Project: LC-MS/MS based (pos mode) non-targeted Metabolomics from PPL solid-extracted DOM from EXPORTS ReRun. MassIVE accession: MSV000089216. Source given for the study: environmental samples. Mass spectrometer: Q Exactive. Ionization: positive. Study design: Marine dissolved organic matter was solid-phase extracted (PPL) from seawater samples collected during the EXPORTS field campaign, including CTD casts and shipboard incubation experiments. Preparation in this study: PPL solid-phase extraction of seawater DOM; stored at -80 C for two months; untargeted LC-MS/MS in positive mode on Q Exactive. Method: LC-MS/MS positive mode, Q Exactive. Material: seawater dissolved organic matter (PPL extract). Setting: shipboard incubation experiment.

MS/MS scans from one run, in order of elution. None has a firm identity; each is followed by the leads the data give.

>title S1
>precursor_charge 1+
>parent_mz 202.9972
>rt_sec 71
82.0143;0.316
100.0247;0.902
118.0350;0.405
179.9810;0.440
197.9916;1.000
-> Reads as magnesium adduct ion (MgC4H7N2O4S+).

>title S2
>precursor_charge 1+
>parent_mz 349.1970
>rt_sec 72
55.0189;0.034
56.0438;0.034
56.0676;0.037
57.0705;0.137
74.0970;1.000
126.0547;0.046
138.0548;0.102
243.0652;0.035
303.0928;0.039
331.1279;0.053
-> Small ions: 74.0970 C4H12N+. Tentative formulas, best first: C15H29N2O7+ (score 0.15, explains 33%).

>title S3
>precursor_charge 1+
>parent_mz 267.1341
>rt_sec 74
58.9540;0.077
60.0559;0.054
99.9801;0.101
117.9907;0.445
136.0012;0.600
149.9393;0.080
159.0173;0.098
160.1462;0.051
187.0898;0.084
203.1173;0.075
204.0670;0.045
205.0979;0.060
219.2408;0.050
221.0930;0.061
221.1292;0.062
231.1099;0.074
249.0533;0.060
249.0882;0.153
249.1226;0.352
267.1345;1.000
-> Best ion formula, uncertain: C13H19N2O4+. This scan alone may not settle the call.

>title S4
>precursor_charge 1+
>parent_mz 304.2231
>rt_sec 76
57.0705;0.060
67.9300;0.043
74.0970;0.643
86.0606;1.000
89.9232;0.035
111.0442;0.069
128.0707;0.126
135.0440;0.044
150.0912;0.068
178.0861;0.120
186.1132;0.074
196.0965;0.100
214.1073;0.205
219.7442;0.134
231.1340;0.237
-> Best ion formula, uncertain: C14H30N3O4+. Another ion of the same compound would help confirm this.
Annotated peaks: 57.0705: C4H9+; 74.0970: C4H12N+; 86.0606: C4H8NO+; 111.0442: C6H7O2+; 128.0707: C6H10NO2+; 135.0440: C8H7O2+; 150.0912: C9H12NO+; 186.1132: C9H16NO3+; 231.1340: C10H19N2O4+

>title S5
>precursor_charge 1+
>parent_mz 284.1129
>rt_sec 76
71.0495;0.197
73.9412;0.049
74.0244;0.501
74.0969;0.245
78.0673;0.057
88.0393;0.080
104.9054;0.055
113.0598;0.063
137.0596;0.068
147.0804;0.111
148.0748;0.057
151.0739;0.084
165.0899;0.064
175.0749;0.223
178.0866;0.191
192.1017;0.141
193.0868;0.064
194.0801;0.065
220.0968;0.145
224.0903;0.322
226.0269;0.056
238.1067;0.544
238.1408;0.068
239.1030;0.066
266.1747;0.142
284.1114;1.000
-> Losses from the precursor: CH2O2 + H2O to 220.0968. Small ions: 147.0804 C10H11O+, 113.0598 C6H9O2+, 88.0393 C3H6NO2+, 74.0969 C4H12N+, 71.0495 C4H7O+.

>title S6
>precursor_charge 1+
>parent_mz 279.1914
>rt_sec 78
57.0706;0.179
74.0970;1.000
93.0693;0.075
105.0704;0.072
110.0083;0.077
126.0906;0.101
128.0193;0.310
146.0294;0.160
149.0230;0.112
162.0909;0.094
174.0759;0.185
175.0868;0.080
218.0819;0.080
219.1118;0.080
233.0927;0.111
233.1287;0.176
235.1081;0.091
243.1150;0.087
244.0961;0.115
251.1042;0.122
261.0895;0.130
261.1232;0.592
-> Best ion formula, uncertain: C12H27N2O5+. Another ion of the same compound would help confirm this.

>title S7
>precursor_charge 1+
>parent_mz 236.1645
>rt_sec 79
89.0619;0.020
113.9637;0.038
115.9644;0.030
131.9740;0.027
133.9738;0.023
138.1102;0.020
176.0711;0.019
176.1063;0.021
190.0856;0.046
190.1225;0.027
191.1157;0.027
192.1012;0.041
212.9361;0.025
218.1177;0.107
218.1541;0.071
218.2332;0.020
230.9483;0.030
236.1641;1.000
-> Best ion formula, uncertain: C14H22NO2+.

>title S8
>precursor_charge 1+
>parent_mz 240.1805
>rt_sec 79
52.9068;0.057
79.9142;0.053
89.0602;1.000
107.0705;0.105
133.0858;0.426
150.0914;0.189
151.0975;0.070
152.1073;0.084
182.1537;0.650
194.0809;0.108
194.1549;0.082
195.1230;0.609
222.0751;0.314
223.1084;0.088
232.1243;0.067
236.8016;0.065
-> Best ion formula, uncertain: C10H26NO5+.
Chance of each structure for C10H22O5 [M+NH4]+: 3,6,9,12-Tetraoxatetradecan-1-ol, CCOCCOCCOCCOCCO, p=23%; other, p=77%
Annotated peaks: 89.0602: C4H9O2+; 107.0705: C4H11O3+; 152.1073: C9H14NO+; 195.1230: C8H19O5+

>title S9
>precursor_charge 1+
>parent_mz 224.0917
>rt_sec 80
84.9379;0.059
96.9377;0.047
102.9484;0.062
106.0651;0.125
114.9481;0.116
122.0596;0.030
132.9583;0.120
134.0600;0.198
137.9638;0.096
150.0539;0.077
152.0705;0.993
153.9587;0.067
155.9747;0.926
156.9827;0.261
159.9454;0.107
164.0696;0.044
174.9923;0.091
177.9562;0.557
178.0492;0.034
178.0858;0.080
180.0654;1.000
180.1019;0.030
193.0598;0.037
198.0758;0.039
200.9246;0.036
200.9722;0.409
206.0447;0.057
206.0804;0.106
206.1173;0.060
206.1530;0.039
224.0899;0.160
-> The ion is C11H14NO4+.

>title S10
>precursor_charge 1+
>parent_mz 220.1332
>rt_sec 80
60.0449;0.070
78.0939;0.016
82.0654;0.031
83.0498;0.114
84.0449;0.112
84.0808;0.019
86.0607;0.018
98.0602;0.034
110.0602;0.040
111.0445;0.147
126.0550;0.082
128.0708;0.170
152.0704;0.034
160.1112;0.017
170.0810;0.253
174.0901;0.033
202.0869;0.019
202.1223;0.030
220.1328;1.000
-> C13H18NO2+; most likely C13H17NO2 as [M+H]+. No structure assigned.
Annotated peaks: 60.0449: C2H6NO+; 82.0654: C5H8N+; 83.0498: C5H7O+; 84.0449: C4H6NO+; 84.0808: C5H10N+; 86.0607: C4H8NO+; 98.0602: C5H8NO+; 110.0602: C6H8NO+; 111.0445: C6H7O2+; 126.0550: C6H8NO2+; 128.0708: C6H10NO2+; 152.0704: C8H10NO2+; 202.1223: C13H16NO+; 220.1328: C13H18NO2+ precursor

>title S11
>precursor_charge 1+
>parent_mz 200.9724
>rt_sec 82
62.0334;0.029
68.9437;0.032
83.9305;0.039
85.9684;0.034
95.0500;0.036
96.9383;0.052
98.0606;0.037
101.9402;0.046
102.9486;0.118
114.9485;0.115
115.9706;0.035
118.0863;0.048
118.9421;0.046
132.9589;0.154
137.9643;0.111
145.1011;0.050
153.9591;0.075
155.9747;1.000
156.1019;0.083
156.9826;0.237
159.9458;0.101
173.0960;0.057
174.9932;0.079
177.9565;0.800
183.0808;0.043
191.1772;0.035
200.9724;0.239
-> Reads as inorganic or metal-containing ion.

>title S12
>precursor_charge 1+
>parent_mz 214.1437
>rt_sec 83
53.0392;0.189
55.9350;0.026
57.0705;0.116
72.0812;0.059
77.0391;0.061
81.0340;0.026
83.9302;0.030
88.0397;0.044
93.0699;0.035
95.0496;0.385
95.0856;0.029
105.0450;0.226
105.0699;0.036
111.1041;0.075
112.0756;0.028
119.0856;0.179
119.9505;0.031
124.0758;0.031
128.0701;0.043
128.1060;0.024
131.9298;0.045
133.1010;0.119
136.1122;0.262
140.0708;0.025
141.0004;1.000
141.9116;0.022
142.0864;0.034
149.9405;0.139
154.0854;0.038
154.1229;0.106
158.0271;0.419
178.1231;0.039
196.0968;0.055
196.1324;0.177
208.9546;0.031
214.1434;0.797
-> C11H20NO3+; most likely C11H19NO3 as [M+H]+. No structure assigned.

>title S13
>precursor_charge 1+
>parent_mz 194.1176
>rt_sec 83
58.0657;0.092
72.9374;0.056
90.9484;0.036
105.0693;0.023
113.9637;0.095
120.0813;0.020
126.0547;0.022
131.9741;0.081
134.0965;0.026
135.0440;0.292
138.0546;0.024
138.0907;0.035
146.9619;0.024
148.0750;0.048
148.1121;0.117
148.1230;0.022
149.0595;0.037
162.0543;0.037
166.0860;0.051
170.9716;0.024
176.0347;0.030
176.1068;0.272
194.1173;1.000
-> C11H16NO2+; most likely C11H15NO2 as [M+H]+. No structure assigned.
Annotated peaks: 58.0657: C3H8N+; 105.0693: C8H9+; 120.0813: C8H10N+; 126.0547: C6H8NO2+; 134.0965: C9H12N+; 135.0440: C8H7O2+; 138.0546: C7H8NO2+; 138.0907: C8H12NO+; 148.1121: C10H14N+; 149.0595: C9H9O2+; 166.0860: C9H12NO2+; 176.1068: C11H14NO+; 194.1173: C11H16NO2+ precursor

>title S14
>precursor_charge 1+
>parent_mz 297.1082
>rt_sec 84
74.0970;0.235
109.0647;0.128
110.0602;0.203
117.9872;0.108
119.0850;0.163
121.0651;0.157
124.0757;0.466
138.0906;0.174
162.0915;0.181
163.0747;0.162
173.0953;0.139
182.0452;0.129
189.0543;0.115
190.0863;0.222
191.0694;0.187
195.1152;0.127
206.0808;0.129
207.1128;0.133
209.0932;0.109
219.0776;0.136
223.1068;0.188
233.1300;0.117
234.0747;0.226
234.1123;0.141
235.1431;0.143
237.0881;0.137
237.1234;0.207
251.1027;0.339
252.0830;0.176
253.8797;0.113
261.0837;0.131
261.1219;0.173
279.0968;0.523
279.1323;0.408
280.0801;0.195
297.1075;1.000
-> The ion is C13H17N2O6+. This scan alone may not settle the call.

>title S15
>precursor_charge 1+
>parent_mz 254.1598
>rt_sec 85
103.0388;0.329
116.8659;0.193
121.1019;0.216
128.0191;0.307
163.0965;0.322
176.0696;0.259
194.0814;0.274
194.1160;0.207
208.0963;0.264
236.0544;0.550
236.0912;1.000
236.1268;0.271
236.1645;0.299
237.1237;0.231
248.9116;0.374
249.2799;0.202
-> Losses from the precursor: C3H9NO2 to 163.0965. Small ions: 121.1019 C9H13+.
